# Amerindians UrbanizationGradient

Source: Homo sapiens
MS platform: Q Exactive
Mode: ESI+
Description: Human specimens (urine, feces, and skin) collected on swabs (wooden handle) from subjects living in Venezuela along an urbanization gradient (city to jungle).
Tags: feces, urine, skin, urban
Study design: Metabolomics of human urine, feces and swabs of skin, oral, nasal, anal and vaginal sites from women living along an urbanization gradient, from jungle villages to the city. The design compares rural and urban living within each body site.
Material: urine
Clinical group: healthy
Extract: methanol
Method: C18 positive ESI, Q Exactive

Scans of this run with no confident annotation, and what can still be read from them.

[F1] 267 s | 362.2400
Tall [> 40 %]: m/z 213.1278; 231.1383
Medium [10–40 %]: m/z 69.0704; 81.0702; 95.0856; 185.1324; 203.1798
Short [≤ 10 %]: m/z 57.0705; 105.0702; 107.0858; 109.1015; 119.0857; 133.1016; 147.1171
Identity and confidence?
Fragments with one fitting formula: 147.1171 C11H15+, 133.1016 C10H13+, 119.0857 C9H11+, 109.1015 C8H13+, 107.0858 C8H11+, 105.0702 C8H9+, 95.0856 C7H11+, 81.0702 C6H9+, 69.0704 C5H9+, 57.0705 C4H9+.

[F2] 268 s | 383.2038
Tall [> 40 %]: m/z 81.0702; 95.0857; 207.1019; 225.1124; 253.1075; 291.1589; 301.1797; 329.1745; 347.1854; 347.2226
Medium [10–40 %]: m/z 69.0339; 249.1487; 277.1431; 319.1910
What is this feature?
Best ion formula, uncertain: C18H32NaO7+. Another ion of the same compound would help confirm this. (p = 0.79).
Peak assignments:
  m/z 69.0339 C4H5O+
  m/z 81.0702 C6H9+
  m/z 95.0857 C7H11+
  m/z 207.1019 C12H15O3+ loss of C6H17NaO4
  m/z 225.1124 C12H17O4+ loss of C6H15NaO3
  m/z 249.1487 C15H21O3+ loss of C3H11NaO4
  m/z 277.1431 C16H21O4+ loss of C2H11NaO3
  m/z 291.1589 C17H23O4+ loss of CH9NaO3

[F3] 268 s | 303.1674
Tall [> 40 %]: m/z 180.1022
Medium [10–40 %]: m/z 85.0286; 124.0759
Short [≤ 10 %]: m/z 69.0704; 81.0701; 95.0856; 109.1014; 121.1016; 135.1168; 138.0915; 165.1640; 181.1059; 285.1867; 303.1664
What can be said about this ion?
Fragments with one fitting formula: 124.0759 C7H10NO+, 109.1014 C8H13+, 95.0856 C7H11+, 85.0286 C4H5O2+, 81.0701 C6H9+.

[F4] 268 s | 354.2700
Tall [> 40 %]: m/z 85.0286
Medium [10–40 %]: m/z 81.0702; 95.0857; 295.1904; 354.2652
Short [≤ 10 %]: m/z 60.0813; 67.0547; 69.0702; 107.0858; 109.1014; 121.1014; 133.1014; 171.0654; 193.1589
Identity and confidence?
Fragments with one fitting formula: 109.1014 C8H13+, 95.0857 C7H11+, 85.0286 C4H5O2+, 81.0702 C6H9+, 60.0813 C3H10N+. Commonly read as 85.0286 (the acylcarnitine marker), though other structures fit.

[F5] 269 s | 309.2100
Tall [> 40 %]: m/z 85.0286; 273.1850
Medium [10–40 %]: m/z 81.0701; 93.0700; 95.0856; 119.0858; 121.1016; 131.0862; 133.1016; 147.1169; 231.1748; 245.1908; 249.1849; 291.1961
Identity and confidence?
Fragments with one fitting formula: 147.1169 C11H15+, 133.1016 C10H13+, 131.0862 C10H11+, 121.1016 C9H13+, 119.0858 C9H11+, 95.0856 C7H11+, 93.0700 C7H9+, 85.0286 C4H5O2+, 81.0701 C6H9+.

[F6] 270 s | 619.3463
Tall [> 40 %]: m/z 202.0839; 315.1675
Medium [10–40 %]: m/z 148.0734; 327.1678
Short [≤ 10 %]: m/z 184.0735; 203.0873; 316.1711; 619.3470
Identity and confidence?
Likely Stercobilinogen, CCC1C(=O)NC(Cc2[nH]c(Cc3[nH]c(CC4NC(=O)C(C)C4CC)c(C)c3CCC(=O)O)c(CCC(=O)O)c2C)C1C (C33H48N4O6, [M+Na]+). (p = 0.77).
Peak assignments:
  m/z 148.0734 C7H11NNaO+
  m/z 202.0839 C10H13NNaO2+
  m/z 619.3470 precursor
Candidates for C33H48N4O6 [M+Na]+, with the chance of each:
  Stercobilinogen, CCC1C(=O)NC(Cc2[nH]c(Cc3[nH]c(CC4NC(=O)C(C)C4CC)c(C)c3CCC(=O)O)c(CCC(=O)O)c2C)C1C (0.77)
  not listed (0.23)

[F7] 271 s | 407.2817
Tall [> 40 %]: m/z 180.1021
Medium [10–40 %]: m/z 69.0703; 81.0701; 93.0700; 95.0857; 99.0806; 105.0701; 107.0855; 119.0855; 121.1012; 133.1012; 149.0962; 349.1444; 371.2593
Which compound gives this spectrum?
Ion formula C24H39O5+; adduct and structure open. (p = 1.00).
Peak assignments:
  m/z 69.0703 C5H9+
  m/z 81.0701 C6H9+
  m/z 93.0700 C7H9+
  m/z 95.0857 C7H11+
  m/z 99.0806 C6H11O+
  m/z 105.0701 C8H9+
  m/z 107.0855 C8H11+
  m/z 119.0855 C9H11+
  m/z 121.1012 C9H13+
  m/z 133.1012 C10H13+
  m/z 149.0962 C10H13O+
  m/z 371.2593 C24H35O3+ loss of 2 H2O

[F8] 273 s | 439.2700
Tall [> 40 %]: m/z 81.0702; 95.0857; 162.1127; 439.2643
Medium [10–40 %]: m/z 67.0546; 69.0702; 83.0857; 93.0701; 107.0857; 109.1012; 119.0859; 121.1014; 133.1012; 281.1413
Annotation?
Fragments with one fitting formula: 162.1127 C7H16NO3+, 133.1012 C10H13+, 121.1014 C9H13+, 119.0859 C9H11+, 109.1012 C8H13+, 107.0857 C8H11+, 95.0857 C7H11+, 93.0701 C7H9+, 83.0857 C6H11+, 81.0702 C6H9+, 69.0702 C5H9+, 67.0546 C5H7+. Tentative formulas, best first: C25H35N4O3+ (96% of fragment height).

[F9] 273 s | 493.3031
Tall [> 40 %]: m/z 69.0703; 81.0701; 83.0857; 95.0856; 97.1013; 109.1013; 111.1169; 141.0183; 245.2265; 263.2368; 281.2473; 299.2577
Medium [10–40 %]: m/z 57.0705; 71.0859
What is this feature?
Likely formula C24H44O10 ([M+H]+, ion C24H45O10+). (p = 0.81).
Peak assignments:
  m/z 57.0705 C4H9+
  m/z 69.0703 C5H9+
  m/z 71.0859 C5H11+
  m/z 81.0701 C6H9+
  m/z 83.0857 C6H11+
  m/z 95.0856 C7H11+
  m/z 97.1013 C7H13+
  m/z 109.1013 C8H13+
  m/z 111.1169 C8H15+
  m/z 141.0183 C6H5O4+
  m/z 245.2265 C18H29+
  m/z 263.2368 C18H31O+
  m/z 281.2473 C18H33O2+
  m/z 299.2577 C18H35O3+ loss of C6H10O7

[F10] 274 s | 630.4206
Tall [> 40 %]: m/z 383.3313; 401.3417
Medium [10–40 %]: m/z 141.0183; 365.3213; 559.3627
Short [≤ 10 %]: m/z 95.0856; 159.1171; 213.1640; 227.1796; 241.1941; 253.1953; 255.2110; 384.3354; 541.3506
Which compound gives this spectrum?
Likely formula C33H56O10 ([M+NH4]+, ion C33H60NO10+).

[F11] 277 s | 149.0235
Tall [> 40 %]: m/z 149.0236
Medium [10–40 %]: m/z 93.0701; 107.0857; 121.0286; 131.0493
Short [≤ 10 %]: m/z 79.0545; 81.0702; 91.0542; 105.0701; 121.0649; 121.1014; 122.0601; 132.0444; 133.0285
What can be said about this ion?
Ion formula C8H5O3+; adduct and structure open.

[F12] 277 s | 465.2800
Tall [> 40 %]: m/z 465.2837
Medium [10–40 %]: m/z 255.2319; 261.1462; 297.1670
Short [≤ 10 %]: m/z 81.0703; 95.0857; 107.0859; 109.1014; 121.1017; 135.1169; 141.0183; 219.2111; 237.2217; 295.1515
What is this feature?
Fragments with one fitting formula: 135.1169 C10H15+, 121.1017 C9H13+, 109.1014 C8H13+, 107.0859 C8H11+, 95.0857 C7H11+, 81.0703 C6H9+. Tentative formulas, best first: C21H41N2O9+ (89% of fragment height).

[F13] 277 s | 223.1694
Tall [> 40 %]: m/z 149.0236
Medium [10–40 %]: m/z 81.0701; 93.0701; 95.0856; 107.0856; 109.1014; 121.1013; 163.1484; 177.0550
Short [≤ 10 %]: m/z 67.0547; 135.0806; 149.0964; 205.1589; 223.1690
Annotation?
Ion formula C14H23O2+; adduct and structure open. Some main peaks are unassigned, so the spectrum may be mixed.

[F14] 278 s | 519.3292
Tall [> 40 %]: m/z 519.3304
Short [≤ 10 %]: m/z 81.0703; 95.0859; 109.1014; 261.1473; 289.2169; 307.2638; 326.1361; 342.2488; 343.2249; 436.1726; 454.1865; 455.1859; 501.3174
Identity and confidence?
Best ion formula, uncertain: C28H48NaO7+. (p = 0.76).
Peak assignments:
  m/z 81.0703 C6H9+
  m/z 95.0859 C7H11+
  m/z 109.1014 C8H13+
  m/z 261.1473 C14H22NaO3+
  m/z 289.2169 C19H29O2+
  m/z 307.2638 C20H35O2+
  m/z 343.2249 C20H32NaO3+ loss of C8H16O4
  m/z 501.3174 C28H46NaO6+ loss of H2O
  m/z 519.3304 precursor

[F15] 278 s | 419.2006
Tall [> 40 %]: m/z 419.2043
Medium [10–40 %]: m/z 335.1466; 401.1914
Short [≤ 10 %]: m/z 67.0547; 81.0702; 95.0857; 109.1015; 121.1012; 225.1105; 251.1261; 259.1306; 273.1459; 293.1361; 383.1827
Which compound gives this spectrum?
Losses from the precursor: H2O to 401.1914. Fragments with one fitting formula: 121.1012 C9H13+, 109.1015 C8H13+, 95.0857 C7H11+, 81.0702 C6H9+, 67.0547 C5H7+.

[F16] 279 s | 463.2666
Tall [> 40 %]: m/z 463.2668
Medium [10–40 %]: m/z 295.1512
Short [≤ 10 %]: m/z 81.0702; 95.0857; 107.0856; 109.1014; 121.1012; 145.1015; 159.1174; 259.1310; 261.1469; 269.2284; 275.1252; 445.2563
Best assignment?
Likely formula C24H40O7 ([M+Na]+, ion C24H40NaO7+). Another ion of the same compound would help confirm this. (p = 0.82).
Peak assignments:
  m/z 81.0702 C6H9+
  m/z 95.0857 C7H11+
  m/z 107.0856 C8H11+
  m/z 109.1014 C8H13+
  m/z 121.1012 C9H13+
  m/z 145.1015 C11H13+
  m/z 159.1174 C12H15+
  m/z 259.1310 C14H20NaO3+
  m/z 261.1469 C14H22NaO3+
  m/z 275.1252 C14H20NaO4+ loss of C10H20O3
  m/z 295.1512 C14H24NaO5+ loss of C10H16O2
  m/z 445.2563 C24H38NaO6+ loss of H2O
  m/z 463.2668 precursor

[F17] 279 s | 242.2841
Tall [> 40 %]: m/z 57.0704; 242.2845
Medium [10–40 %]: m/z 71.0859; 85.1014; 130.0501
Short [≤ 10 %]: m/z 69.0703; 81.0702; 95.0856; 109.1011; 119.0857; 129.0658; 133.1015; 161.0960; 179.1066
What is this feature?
Ion formula C16H36N+; adduct and structure open. A better scan would help confirm this. (p = 0.98).
Peak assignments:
  m/z 57.0704 C4H9+ loss of C12H27N
  m/z 69.0703 C5H9+ loss of C11H27N
  m/z 71.0859 C5H11+ loss of C11H25N
  m/z 85.1014 C6H13+ loss of C10H23N
  m/z 242.2845 precursor

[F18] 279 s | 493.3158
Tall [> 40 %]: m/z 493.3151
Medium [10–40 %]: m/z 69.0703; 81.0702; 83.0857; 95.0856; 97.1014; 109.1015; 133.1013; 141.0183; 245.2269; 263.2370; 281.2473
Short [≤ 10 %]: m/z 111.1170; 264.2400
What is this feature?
Best ion formula, uncertain: C28H45O7+. A better scan would help confirm this. (p = 0.71).
Peak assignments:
  m/z 69.0703 C5H9+
  m/z 81.0702 C6H9+
  m/z 83.0857 C6H11+
  m/z 95.0856 C7H11+
  m/z 97.1014 C7H13+
  m/z 109.1015 C8H13+
  m/z 111.1170 C8H15+
  m/z 133.1013 C10H13+
  m/z 141.0183 C6H5O4+
  m/z 245.2269 C18H29+
  m/z 263.2370 C18H31O+
  m/z 281.2473 C18H33O2+
  m/z 493.3151 precursor

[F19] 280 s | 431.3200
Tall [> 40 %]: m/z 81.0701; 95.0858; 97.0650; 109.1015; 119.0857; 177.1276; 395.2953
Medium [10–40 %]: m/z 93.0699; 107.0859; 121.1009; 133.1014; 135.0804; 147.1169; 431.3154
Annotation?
Fragments with one fitting formula: 147.1169 C11H15+, 133.1014 C10H13+, 121.1009 C9H13+, 119.0857 C9H11+, 109.1015 C8H13+, 107.0859 C8H11+, 97.0650 C6H9O+, 95.0858 C7H11+, 93.0699 C7H9+, 81.0701 C6H9+.

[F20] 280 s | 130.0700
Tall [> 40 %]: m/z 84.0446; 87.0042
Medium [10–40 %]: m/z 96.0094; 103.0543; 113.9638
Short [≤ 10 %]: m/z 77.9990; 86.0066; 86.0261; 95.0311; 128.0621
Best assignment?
No confident match or formula.

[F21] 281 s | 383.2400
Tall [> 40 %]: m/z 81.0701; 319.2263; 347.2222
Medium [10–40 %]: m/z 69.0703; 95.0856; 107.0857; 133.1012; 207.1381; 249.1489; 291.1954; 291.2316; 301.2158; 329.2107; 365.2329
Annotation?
Best ion formula, uncertain: C19H36NaO6+. Another ion of the same compound would help confirm this. (p = 0.57).
Peak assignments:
  m/z 69.0703 C5H9+
  m/z 81.0701 C6H9+
  m/z 95.0856 C7H11+
  m/z 107.0857 C8H11+
  m/z 133.1012 C10H13+
  m/z 207.1381 C13H19O2+ loss of C6H17NaO4
  m/z 291.1954 C18H27O3+ loss of CH9NaO3
  m/z 291.2316 C19H31O2+ loss of H5NaO4
  m/z 319.2263 C18H32NaO3+ loss of CH2O2 + H2O

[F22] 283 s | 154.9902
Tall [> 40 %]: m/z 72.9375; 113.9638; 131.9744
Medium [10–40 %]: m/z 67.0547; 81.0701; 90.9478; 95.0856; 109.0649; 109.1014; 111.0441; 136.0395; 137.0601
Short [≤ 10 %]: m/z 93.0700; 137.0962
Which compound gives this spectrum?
Reads as iron adduct ion (FeC4H7N2O+). (p = 0.96)

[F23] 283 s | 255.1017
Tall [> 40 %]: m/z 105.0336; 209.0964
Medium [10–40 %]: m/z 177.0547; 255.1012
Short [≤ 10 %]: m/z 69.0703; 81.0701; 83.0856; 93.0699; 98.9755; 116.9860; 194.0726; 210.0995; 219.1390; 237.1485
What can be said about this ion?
Likely Ketoprofen, CC(C(=O)O)c1cccc(C(=O)c2ccccc2)c1 (C16H14O3, [M+H]+). Class: Benzene and substituted derivatives. (p = 0.72).
Peak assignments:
  m/z 69.0703 C5H9+ loss of C11H6O3
  m/z 81.0701 C6H9+ loss of C10H6O3
  m/z 105.0336 C7H5O+ benzoyl
  m/z 177.0547 C10H9O3+ (piece *C(=O)c1cccc(C(C)C(=O)O)c1)
  m/z 209.0964 C15H13O+ loss of CH2O2
  m/z 255.1012 precursor
Candidates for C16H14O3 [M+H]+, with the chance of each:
  Ketoprofen, CC(C(=O)O)c1cccc(C(=O)c2ccccc2)c1 (0.72)
  not listed (0.28)

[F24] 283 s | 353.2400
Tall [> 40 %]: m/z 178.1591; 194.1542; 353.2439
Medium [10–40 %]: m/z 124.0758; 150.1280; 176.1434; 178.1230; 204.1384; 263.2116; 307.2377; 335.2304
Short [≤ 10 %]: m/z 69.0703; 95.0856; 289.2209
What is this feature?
Losses from the precursor: H2O to 335.2304. Fragments with one fitting formula: 150.1280 C10H16N+, 124.0758 C7H10NO+, 95.0856 C7H11+, 69.0703 C5H9+. Tentative formulas, best first: C14H33N4O6+ (74% of fragment height).

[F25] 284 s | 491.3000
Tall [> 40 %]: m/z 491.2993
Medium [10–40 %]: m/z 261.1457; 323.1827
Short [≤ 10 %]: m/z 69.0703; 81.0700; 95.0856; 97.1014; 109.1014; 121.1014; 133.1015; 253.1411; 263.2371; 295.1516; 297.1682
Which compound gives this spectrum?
Best ion formula, uncertain: C28H43O7+. Another ion of the same compound would help confirm this. (p = 0.59).
Peak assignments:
  m/z 69.0703 C5H9+
  m/z 81.0700 C6H9+
  m/z 95.0856 C7H11+
  m/z 97.1014 C7H13+
  m/z 109.1014 C8H13+
  m/z 121.1014 C9H13+
  m/z 133.1015 C10H13+
  m/z 263.2371 C18H31O+
  m/z 491.2993 precursor

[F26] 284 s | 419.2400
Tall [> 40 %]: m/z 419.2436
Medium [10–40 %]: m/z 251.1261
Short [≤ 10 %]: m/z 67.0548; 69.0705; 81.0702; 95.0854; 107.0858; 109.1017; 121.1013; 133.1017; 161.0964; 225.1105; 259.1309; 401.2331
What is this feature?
Best ion formula, uncertain: C22H36NaO6+. (p = 0.57).
Peak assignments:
  m/z 67.0548 C5H7+
  m/z 69.0705 C5H9+
  m/z 81.0702 C6H9+
  m/z 95.0854 C7H11+
  m/z 107.0858 C8H11+
  m/z 109.1017 C8H13+
  m/z 121.1013 C9H13+
  m/z 133.1017 C10H13+
  m/z 161.0964 C11H13O+
  m/z 225.1105 C10H18NaO4+ loss of C12H18O2
  m/z 251.1261 C12H20NaO4+ loss of C10H16O2
  m/z 259.1309 C14H20NaO3+ loss of C8H16O3
  m/z 419.2436 precursor

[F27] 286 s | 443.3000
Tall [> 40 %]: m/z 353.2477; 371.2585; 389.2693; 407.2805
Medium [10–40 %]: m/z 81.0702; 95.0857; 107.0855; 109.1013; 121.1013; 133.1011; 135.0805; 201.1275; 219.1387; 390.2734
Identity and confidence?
Losses from the precursor: 2 H2O to 407.2805, 3 H2O to 389.2693. Fragments with one fitting formula: 133.1011 C10H13+, 121.1013 C9H13+, 109.1013 C8H13+, 107.0855 C8H11+, 95.0857 C7H11+, 81.0702 C6H9+.

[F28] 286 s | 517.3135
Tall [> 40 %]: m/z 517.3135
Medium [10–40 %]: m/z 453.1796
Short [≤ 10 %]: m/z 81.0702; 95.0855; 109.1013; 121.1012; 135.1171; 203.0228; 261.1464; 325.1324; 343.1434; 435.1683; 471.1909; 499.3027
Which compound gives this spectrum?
Best ion formula, uncertain: C28H46NaO7+. (p = 0.77).
Peak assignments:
  m/z 81.0702 C6H9+
  m/z 95.0855 C7H11+
  m/z 109.1013 C8H13+
  m/z 121.1012 C9H13+
  m/z 135.1171 C10H15+
  m/z 261.1464 C14H22NaO3+
  m/z 499.3027 C28H44NaO6+ loss of H2O
  m/z 517.3135 precursor

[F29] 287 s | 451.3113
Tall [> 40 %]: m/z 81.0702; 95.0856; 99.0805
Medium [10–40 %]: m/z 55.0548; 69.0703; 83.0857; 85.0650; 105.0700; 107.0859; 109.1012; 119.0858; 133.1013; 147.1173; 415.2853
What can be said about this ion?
Fragments with one fitting formula: 147.1173 C11H15+, 133.1013 C10H13+, 119.0858 C9H11+, 109.1012 C8H13+, 107.0859 C8H11+, 105.0700 C8H9+, 95.0856 C7H11+, 85.0650 C5H9O+, 83.0857 C6H11+, 81.0702 C6H9+, 69.0703 C5H9+, 55.0548 C4H7+.
